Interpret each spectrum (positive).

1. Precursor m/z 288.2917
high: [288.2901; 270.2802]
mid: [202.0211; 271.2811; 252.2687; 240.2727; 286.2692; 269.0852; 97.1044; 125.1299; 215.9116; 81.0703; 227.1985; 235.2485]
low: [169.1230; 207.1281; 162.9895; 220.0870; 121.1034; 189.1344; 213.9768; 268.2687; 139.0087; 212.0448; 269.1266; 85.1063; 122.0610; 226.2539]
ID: Losses from the precursor: H2O to 270.2802, 2 H2O to 252.2687. Peaks explained: 270.2802 C17H36NO+, 252.2687 C17H34N+, 81.0703 C6H9+. Tentative composition C17H38NO2+. Estimated probability 0.55. Observed at 5.3 min.

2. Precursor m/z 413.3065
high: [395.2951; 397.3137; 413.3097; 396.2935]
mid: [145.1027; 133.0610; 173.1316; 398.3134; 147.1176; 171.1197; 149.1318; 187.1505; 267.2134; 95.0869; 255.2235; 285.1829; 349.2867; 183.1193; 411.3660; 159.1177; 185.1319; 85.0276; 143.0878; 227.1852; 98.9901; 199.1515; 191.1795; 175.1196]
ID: Losses from the precursor: H2O to 395.2951. Assigned ions: 395.2951 C27H39O2+, 173.1316 C13H17+, 147.1176 C11H15+, 145.1027 C11H13+. Tentative composition C27H41O3+. Estimated probability 0.89. Observed at 5.3 min.

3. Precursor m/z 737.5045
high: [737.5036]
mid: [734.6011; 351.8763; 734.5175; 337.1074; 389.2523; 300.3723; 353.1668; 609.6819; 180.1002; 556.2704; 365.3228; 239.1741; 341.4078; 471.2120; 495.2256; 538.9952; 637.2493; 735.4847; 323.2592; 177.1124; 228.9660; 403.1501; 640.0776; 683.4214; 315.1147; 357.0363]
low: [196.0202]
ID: Tentative composition C36H74NaO13+. This ion alone may not settle the call. Observed at 5.3 min.

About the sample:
Organism or sample type: Homo sapiens
MS platform: impact
Study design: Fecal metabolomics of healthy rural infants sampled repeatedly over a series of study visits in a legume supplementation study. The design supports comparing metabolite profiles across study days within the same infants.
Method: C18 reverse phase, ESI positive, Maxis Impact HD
Time: day 2
Material: feces
Extract: ethanol-water (9:1)
Clinical group: healthy
Title: Malawi Legume Study
Tags: Stool, metabolomics
